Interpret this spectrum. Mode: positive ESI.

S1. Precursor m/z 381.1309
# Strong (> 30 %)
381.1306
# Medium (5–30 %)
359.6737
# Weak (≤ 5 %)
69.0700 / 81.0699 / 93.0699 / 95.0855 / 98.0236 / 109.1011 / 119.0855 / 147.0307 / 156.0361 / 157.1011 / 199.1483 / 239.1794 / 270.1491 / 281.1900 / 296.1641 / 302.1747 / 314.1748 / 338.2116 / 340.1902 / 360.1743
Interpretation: Best ion formula, uncertain: C20H22NaO6+. A better scan would help confirm this. Retention time: 6.0 min.

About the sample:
Species: Alternaria
MS platform: Q Exactive
Study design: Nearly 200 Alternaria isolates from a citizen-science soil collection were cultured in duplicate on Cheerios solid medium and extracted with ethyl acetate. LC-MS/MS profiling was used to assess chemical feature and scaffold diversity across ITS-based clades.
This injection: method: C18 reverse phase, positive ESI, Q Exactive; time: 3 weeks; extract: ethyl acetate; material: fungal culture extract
Dataset: Chemical and Genetic Fungal Diversity
Tags: LCMS, ALTERNARIA
